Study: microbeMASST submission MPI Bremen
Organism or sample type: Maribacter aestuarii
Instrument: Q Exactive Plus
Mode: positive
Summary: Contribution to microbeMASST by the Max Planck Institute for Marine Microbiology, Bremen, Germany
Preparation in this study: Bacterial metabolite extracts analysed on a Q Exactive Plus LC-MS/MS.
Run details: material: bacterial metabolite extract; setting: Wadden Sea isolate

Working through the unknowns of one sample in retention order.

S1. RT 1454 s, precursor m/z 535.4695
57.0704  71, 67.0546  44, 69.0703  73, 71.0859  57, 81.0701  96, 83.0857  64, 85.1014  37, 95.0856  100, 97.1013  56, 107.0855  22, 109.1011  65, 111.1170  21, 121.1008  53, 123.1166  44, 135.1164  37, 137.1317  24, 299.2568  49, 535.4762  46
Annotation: Likely formula C34H64O5 ([M+H-H2O]+, ion C34H63O4+). Class: Glycerolipids. (p = 0.81).
Annotated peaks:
535.4762 C34H63O4+ (precursor)
299.2568 C18H35O3+
137.1317 C10H17+
135.1164 C10H15+
121.1008 C9H13+
111.1170 C8H15+
109.1011 C8H13+
107.0855 C8H11+
97.1013 C7H13+
95.0856 C7H11+
85.1014 C6H13+
83.0857 C6H11+
81.0701 C6H9+
71.0859 C5H11+
69.0703 C5H9+
67.0546 C5H7+
57.0704 C4H9+

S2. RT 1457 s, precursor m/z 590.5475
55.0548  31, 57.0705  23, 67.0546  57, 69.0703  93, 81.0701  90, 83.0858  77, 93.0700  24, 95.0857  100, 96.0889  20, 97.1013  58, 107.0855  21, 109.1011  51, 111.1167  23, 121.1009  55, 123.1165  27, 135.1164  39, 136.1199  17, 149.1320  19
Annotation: Tentative composition C38H72NO3+. (p = 0.76).
Annotated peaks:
149.1320 C11H17+
135.1164 C10H15+
121.1009 C9H13+
111.1167 C8H15+
109.1011 C8H13+
107.0855 C8H11+
97.1013 C7H13+
95.0857 C7H11+
93.0700 C7H9+
83.0858 C6H11+
81.0701 C6H9+
69.0703 C5H9+
67.0546 C5H7+
57.0705 C4H9+
55.0548 C4H7+

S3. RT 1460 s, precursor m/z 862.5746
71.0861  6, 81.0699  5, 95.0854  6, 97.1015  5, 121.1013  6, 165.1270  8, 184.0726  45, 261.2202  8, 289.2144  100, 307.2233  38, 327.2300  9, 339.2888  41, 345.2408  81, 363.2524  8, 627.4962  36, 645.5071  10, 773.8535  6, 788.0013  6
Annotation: Small ions: 165.1270 C11H17O+, 121.1013 C9H13+, 97.1015 C7H13+, 95.0854 C7H11+, 81.0699 C6H9+.

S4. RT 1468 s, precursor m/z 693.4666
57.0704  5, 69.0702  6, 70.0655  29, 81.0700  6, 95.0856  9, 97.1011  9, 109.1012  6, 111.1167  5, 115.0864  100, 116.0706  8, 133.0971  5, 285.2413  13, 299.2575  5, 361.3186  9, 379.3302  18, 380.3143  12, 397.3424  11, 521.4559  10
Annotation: Small ions: 116.0706 C5H10NO2+, 115.0864 C5H11N2O+, 111.1167 C8H15+, 109.1012 C8H13+, 97.1011 C7H13+, 95.0856 C7H11+, 81.0700 C6H9+, 70.0655 C4H8N+, 69.0702 C5H9+.

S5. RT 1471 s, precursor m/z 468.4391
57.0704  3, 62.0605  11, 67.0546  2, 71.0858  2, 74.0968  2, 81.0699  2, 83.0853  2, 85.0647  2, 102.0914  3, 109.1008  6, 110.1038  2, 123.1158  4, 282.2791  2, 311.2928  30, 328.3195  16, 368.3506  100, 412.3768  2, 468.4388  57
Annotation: The ion is C29H58NO3+.

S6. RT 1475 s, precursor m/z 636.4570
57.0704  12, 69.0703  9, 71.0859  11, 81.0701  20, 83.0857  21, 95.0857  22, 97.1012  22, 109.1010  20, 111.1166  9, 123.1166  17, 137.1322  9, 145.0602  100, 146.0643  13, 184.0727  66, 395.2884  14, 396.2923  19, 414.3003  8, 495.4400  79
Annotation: The ion is C33H67NO8P+. Class: Glycerophospholipids. (p = 1.00).
Annotated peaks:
495.4400 C31H59O4+
184.0727 C5H15NO4P+
137.1322 C10H17+
111.1166 C8H15+
109.1010 C8H13+
97.1012 C7H13+
95.0857 C7H11+
83.0857 C6H11+
81.0701 C6H9+
71.0859 C5H11+
69.0703 C5H9+
57.0704 C4H9+

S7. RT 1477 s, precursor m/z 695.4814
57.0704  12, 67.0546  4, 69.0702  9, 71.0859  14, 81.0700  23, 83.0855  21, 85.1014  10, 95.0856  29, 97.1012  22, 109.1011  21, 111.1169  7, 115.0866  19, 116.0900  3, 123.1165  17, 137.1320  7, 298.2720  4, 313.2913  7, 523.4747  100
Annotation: Small ions: 137.1320 C10H17+, 115.0866 C5H11N2O+, 111.1169 C8H15+, 109.1011 C8H13+, 97.1012 C7H13+, 95.0856 C7H11+, 85.1014 C6H13+, 83.0855 C6H11+, 81.0700 C6H9+, 71.0859 C5H11+, 69.0702 C5H9+. Ranked ion formulas (unconfirmed): C38H67N2O9+ 0.19.

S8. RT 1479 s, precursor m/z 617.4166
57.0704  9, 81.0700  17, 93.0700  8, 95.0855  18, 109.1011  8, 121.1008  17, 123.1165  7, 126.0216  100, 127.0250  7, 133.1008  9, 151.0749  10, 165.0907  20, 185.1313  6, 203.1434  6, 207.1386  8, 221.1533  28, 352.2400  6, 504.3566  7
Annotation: Small ions: 133.1008 C10H13+, 121.1008 C9H13+, 109.1011 C8H13+, 95.0855 C7H11+, 93.0700 C7H9+, 81.0700 C6H9+.

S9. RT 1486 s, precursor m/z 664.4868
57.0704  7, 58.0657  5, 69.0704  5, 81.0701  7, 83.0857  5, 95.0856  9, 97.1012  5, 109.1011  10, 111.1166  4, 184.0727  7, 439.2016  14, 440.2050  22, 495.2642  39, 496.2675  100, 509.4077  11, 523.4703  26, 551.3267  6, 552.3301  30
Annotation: The ion is C35H71NO8P+. Much of the strong signal is not assigned to this ion.

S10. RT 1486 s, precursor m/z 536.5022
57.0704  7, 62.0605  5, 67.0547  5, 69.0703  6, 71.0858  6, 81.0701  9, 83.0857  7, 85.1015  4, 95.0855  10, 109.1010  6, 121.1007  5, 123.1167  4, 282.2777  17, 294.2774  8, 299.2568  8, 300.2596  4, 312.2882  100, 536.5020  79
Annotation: Tentative composition C34H66NO3+. A better scan would help confirm this.

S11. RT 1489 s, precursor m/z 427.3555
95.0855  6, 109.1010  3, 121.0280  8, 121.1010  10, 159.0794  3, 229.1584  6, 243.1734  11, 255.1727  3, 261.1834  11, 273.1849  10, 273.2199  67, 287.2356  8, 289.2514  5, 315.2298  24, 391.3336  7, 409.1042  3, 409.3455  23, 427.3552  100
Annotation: The ion is C29H47O2+.

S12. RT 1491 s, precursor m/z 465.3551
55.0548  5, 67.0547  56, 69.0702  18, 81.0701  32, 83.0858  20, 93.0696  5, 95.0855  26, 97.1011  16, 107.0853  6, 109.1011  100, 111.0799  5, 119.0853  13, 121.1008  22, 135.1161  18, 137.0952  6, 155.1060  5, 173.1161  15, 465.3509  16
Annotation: Ranked ion formulas (unconfirmed): C28H49O5+ 0.90. Top candidate: [M+H]+ of C28H48O5. If C28H49O5+: fragments: 173.1161 C9H17O3+, 155.1060 C9H15O2+, 137.0952 C9H13O+, 135.1161 C10H15+, 121.1008 C9H13+, 119.0853 C9H11+, 111.0799 C7H11O+, 109.1011 C8H13+, 107.0853 C8H11+, 97.1011 C7H13+, 95.0855 C7H11+, 93.0696 C7H9+, 83.0858 C6H11+, 81.0701 C6H9+, 69.0702 C5H9+, 67.0547 C5H7+, 55.0548 C4H7+.

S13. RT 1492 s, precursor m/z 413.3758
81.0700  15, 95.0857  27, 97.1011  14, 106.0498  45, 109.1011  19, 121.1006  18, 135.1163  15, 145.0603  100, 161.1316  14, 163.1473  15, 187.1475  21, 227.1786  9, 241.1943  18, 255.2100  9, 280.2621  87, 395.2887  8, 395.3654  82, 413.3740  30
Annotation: The ion is C29H49O+.

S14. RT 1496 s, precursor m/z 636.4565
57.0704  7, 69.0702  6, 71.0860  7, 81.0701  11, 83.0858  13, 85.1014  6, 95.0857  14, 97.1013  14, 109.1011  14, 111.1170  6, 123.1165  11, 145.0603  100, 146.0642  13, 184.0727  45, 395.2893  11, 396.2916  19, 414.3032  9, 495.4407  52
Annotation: The ion is C33H67NO8P+. Class: Glycerophospholipids. (p = 1.00).
Annotated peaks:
495.4407 C31H59O4+
184.0727 C5H15NO4P+
111.1170 C8H15+
109.1011 C8H13+
97.1013 C7H13+
95.0857 C7H11+
85.1014 C6H13+
83.0858 C6H11+
81.0701 C6H9+
71.0860 C5H11+
69.0702 C5H9+
57.0704 C4H9+

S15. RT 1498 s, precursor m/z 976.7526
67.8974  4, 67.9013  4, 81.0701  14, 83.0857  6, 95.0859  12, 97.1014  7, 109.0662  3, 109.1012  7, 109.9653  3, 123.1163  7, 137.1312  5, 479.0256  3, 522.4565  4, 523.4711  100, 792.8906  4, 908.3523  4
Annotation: Small ions: 109.1012 C8H13+, 97.1014 C7H13+, 95.0859 C7H11+, 83.0857 C6H11+, 81.0701 C6H9+.
